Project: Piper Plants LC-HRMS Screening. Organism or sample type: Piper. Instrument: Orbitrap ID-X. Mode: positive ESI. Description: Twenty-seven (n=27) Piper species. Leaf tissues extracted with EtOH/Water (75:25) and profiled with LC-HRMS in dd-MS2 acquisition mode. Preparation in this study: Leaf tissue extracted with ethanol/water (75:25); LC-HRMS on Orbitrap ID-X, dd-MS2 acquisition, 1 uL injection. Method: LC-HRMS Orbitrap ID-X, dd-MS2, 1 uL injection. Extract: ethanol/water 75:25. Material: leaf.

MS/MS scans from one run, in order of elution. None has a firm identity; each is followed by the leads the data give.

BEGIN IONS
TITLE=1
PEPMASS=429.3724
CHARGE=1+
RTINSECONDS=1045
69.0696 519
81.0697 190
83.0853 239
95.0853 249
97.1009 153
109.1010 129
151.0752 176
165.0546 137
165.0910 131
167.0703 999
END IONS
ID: Composition C29H49O2+; not identified further. A better scan would help confirm this.
Possible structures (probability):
  Cc1c(C)c2c(c(C)c1O)C=CC(C)(CCCC(C)CCCC(C)CCCC(C)C)O2 as [M+H]+ (10%)
  Tocopherylquinone, CC1=C(C)C(=O)C(CCC(C)(O)CCCC(C)CCCC(C)CCCC(C)C)=C(C)C1=O as [M+H-H2O]+ (7%)
  Cc1c(C)c2c(c(C)c1O)CCC(C)(CCCC(C)CCCC(C)CCCC(C)(C)O)O2 as [M+H-H2O]+ (3%)
  13-hydroxy-alpha-tocopherol, Cc1c(C)c2c(c(C)c1O)CCC(C)(CCCC(C)CCCC(C)CCCC(C)CO)O2 as [M+H-H2O]+ (3%)
  something else (77%)
Fragment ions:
  69.0696 C5H9+
  81.0697 C6H9+
  83.0853 C6H11+
  95.0853 C7H11+
  97.1009 C7H13+
  109.1010 C8H13+
  151.0752 C9H11O2+
  165.0910 C10H13O2+

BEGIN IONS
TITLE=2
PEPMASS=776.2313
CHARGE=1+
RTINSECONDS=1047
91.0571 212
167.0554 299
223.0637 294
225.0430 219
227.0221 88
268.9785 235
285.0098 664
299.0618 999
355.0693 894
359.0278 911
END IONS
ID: Likely siloxane background ion.

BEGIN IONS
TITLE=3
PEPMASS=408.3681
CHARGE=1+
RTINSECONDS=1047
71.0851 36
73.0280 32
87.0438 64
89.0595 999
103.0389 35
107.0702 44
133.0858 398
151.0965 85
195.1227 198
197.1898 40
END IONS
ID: Tentatively 2-[2-[2-(2-tetradecoxyethoxy)ethoxy]ethoxy]ethanol, CCCCCCCCCCCCCCOCCOCCOCCOCCO or a related isomer (C22H46O5, [M+NH4]+). Class: Organooxygen compounds.
Possible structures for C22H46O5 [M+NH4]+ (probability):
  2-[2-[2-(2-tetradecoxyethoxy)ethoxy]ethoxy]ethanol, CCCCCCCCCCCCCCOCCOCCOCCOCCO (64%)
  something else (36%)
Fragment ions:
  87.0438 C4H7O2+
  107.0702 C4H11O3+
  151.0965 C6H15O4+
  195.1227 C8H19O5+
  197.1898 C13H25O+

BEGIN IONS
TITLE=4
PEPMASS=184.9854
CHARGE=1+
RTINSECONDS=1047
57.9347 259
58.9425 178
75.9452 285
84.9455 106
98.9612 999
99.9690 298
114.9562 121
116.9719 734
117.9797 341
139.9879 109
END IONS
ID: Likely inorganic or metal-containing ion.

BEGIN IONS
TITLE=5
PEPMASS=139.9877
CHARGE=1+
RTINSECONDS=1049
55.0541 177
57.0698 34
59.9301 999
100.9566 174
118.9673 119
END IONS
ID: Likely inorganic or metal-containing ion. A better scan would help confirm this.

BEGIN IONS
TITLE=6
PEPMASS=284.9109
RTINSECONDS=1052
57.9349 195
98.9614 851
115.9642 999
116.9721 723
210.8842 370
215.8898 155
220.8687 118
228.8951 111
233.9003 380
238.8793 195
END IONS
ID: Likely inorganic or metal-containing ion.

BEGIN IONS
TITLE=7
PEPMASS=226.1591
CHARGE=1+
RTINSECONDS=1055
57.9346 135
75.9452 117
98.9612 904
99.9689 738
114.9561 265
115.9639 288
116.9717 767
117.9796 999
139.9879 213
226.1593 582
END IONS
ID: No confident formula. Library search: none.

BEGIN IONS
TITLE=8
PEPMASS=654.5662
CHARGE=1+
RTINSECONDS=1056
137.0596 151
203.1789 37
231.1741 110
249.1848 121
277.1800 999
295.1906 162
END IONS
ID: Tentative formulas, best first: C39H76NO6+ (78% of fragment height). If right, neutral C39H72O6, [M+NH4]+. If C39H76NO6+: peaks explained: 295.1906 C17H27O4+, 277.1800 C17H25O3+, 249.1848 C16H25O2+, 231.1741 C16H23O+, 137.0596 C8H9O2+. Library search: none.

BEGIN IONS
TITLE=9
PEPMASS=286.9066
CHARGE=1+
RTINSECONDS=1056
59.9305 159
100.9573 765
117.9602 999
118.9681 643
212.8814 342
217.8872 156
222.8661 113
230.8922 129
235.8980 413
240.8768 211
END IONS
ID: Likely inorganic or metal-containing ion.

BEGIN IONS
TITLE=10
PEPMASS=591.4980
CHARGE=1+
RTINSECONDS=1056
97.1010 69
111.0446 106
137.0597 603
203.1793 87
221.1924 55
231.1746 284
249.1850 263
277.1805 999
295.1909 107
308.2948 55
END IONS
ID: Small ions: 137.0597 C8H9O2+, 97.1010 C7H13+. No confident formula. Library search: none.

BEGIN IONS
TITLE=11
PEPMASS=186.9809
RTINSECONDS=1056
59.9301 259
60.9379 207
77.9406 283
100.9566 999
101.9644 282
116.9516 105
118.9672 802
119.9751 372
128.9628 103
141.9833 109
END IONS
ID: Likely inorganic or metal-containing ion.

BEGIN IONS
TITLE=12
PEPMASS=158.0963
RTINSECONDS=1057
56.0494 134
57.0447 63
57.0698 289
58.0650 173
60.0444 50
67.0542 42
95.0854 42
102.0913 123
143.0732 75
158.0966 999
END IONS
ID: Best ion formula, uncertain: C11H12N+.

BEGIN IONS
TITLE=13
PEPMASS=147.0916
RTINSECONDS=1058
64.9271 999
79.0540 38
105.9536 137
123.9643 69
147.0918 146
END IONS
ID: Best ion formula, uncertain: C9H11N2+. The call may need more than this one scan. Much of the strong signal is not assigned to this ion.

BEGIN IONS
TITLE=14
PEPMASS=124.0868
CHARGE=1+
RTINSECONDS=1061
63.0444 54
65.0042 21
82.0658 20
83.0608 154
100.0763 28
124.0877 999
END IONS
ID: Small ions: 83.0608 C4H7N2+. No confident formula. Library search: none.

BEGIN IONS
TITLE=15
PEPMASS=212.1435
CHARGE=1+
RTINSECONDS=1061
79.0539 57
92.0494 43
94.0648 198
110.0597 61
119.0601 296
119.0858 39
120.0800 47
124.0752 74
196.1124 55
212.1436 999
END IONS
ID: Best ion formula, uncertain: C15H18N+.
Fragment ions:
  79.0539 C6H7+
  92.0494 C6H6N+
  94.0648 C6H8N+
  119.0858 C9H11+ (loss of C6H7N)
  120.0800 C8H10N+ (loss of C7H8)
  196.1124 C14H14N+ (loss of CH4)
  212.1436 precursor

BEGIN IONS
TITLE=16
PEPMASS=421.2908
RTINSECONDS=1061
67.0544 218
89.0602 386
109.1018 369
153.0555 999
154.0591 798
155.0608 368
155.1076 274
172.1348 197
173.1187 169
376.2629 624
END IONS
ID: Small ions: 89.0602 C4H9O2+, 67.0544 C5H7+. No confident formula. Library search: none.

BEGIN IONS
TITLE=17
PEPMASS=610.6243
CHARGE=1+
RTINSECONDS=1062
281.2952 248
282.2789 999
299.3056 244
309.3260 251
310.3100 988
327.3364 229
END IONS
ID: Tentative formulas, best first: C38H80N3O2+ (100% of fragment height). If right, neutral C38H79N3O2, [M+H]+. If C38H80N3O2+: peaks explained: 327.3364 C20H43N2O+, 310.3100 C20H40NO+, 309.3260 C20H41N2+, 299.3056 C18H39N2O+, 282.2789 C18H36NO+, 281.2952 C18H37N2+. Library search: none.

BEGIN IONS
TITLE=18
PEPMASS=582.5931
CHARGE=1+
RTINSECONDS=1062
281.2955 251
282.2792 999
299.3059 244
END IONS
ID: Best ion formula, uncertain: C36H76N3O2+.
Possible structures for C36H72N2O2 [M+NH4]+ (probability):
  N-[2-(hexadecanoylamino)ethyl]octadecanamide, CCCCCCCCCCCCCCCCCC(=O)NCCNC(=O)CCCCCCCCCCCCCCC (43%)
  something else (57%)
Fragment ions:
  281.2955 C18H37N2+
  282.2792 C18H36NO+
  299.3059 C18H39N2O+

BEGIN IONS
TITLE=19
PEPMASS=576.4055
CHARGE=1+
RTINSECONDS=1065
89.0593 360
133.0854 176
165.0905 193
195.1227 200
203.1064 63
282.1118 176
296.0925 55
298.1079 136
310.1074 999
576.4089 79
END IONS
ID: Small ions: 133.0854 C6H13O3+, 89.0593 C4H9O2+. No confident formula. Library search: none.

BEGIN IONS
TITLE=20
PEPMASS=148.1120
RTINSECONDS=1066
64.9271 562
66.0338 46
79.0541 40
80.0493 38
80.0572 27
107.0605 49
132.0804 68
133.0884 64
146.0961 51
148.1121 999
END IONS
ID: Best ion formula, uncertain: C10H14N+. The call may need more than this one scan.

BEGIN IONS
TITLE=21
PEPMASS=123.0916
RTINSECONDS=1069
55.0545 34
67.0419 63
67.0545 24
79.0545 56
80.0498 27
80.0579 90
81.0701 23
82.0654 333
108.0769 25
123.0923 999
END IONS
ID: Tentative formulas, best first: C7H11N2+ (72% of fragment height). If right, neutral C7H10N2, [M+H]+. If C7H11N2+: assigned ions: 82.0654 C5H8N+, 81.0701 C6H9+, 80.0498 C5H6N+, 79.0545 C6H7+, 67.0545 C5H7+, 55.0545 C4H7+. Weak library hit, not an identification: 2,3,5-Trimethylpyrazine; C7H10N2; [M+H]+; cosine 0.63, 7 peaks.

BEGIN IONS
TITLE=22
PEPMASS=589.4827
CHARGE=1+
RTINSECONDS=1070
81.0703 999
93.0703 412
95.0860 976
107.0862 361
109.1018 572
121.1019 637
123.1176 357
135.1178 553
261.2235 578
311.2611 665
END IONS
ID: Best ion formula, uncertain: C37H65O5+. The call may need more than this one scan.
Fragment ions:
  81.0703 C6H9+
  93.0703 C7H9+
  95.0860 C7H11+
  107.0862 C8H11+
  109.1018 C8H13+
  121.1019 C9H13+

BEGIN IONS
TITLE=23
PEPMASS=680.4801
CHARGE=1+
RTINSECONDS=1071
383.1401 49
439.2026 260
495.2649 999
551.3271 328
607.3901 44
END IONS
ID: Tentatively Tris(2,4-di-tert-butylphenyl)phosphate, CC(C)(C)c1ccc(OP(=O)(Oc2ccc(C(C)(C)C)cc2C(C)(C)C)Oc2ccc(C(C)(C)C)cc2C(C)(C)C)c(C(C)(C)C)c1 or a related isomer (C42H63O4P, [M+NH4]+).
Possible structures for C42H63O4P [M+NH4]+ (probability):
  Tris(2,4-di-tert-butylphenyl)phosphate, CC(C)(C)c1ccc(OP(=O)(Oc2ccc(C(C)(C)C)cc2C(C)(C)C)Oc2ccc(C(C)(C)C)cc2C(C)(C)C)c(C(C)(C)C)c1 (46%)
  tris(3,5-ditert-butylphenyl) phosphate, CC(C)(C)c1cc(OP(=O)(Oc2cc(C(C)(C)C)cc(C(C)(C)C)c2)Oc2cc(C(C)(C)C)cc(C(C)(C)C)c2)cc(C(C)(C)C)c1 (3%)
  something else (51%)
Fragment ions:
  383.1401 C22H24O4P+
  439.2026 C26H32O4P+
  495.2649 C30H40O4P+
  551.3271 C34H48O4P+
  607.3901 C38H56O4P+ (loss of C4H11N)

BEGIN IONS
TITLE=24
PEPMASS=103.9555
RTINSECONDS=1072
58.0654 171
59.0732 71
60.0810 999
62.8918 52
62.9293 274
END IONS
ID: No confident formula. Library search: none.

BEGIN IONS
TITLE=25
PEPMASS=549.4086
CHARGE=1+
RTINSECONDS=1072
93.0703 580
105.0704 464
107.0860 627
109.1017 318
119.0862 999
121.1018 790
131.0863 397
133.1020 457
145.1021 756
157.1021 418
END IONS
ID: Small ions: 93.0703 C7H9+. No confident formula. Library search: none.

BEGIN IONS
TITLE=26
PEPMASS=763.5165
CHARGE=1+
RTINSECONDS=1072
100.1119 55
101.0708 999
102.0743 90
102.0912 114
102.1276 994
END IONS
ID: Small ions: 102.1276 C6H16N+, 102.0912 C5H12NO+, 101.0708 C4H9N2O+, 100.1119 C6H14N+. No confident formula. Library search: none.

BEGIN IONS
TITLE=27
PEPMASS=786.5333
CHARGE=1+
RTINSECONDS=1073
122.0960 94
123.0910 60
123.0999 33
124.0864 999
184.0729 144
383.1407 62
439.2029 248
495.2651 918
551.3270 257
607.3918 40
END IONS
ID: Small ions: 124.0864 C6H10N3+, 123.0910 C7H11N2+, 122.0960 C8H12N+. No confident formula. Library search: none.

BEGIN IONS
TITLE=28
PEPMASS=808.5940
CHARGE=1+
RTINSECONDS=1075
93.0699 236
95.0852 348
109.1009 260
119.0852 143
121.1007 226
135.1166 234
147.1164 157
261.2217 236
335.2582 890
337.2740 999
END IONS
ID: Small ions: 147.1164 C11H15+, 135.1166 C10H15+, 121.1007 C9H13+, 119.0852 C9H11+, 109.1009 C8H13+, 95.0852 C7H11+, 93.0699 C7H9+. No confident formula. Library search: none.

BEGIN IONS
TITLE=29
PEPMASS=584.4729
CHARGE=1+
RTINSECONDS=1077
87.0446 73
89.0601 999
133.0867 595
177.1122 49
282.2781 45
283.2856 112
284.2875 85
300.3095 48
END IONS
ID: Tentatively CCCCCCCCCCCCCCOCCOCCOCCOCCOCCOCCOCCOCCO or a related isomer (C30H62O9, [M+NH4]+). Class: Organooxygen compounds.
Possible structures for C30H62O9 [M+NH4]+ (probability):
  CCCCCCCCCCCCCCOCCOCCOCCOCCOCCOCCOCCOCCO (58%)
  CCCCCCCCCCCCOCC(C)OCC(C)OCCOCCOCCOCCOCCOCCO (6%)
  something else (36%)
Fragment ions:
  87.0446 C4H7O2+
  89.0601 C4H9O2+
  177.1122 C8H17O4+
  282.2781 C18H36NO+

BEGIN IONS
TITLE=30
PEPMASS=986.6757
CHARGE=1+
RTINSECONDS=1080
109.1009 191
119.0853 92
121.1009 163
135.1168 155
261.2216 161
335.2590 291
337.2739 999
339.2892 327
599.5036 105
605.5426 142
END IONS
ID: Small ions: 135.1168 C10H15+, 121.1009 C9H13+, 119.0853 C9H11+, 109.1009 C8H13+. No confident formula. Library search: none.

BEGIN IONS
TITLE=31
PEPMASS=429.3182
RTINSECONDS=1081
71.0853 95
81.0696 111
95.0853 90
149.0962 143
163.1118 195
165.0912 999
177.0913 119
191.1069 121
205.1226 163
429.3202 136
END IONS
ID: Small ions: 165.0912 C10H13O2+, 163.1118 C11H15O+, 149.0962 C10H13O+, 95.0853 C7H11+, 81.0696 C6H9+, 71.0853 C5H11+. No confident formula. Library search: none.

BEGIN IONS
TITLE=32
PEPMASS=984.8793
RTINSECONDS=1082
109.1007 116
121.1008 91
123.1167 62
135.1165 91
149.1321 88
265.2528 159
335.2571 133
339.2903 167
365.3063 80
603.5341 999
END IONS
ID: Small ions: 149.1321 C11H17+, 135.1165 C10H15+, 123.1167 C9H15+, 121.1008 C9H13+, 109.1007 C8H13+. No confident formula. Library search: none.

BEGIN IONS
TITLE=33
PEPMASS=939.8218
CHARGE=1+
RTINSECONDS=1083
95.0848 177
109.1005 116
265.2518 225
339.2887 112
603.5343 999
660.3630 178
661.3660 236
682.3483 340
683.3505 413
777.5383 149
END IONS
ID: Best ion formula, uncertain: C57H111O9+. A better scan would help confirm this. Much of the strong signal is not assigned to this ion.

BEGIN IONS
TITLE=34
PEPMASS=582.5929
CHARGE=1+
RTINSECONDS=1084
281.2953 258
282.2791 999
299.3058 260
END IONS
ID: Best ion formula, uncertain: C36H76N3O2+.
Possible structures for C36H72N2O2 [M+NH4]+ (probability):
  N-[2-(hexadecanoylamino)ethyl]octadecanamide, CCCCCCCCCCCCCCCCCC(=O)NCCNC(=O)CCCCCCCCCCCCCCC (43%)
  something else (57%)
Fragment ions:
  281.2953 C18H37N2+
  282.2791 C18H36NO+
  299.3058 C18H39N2O+
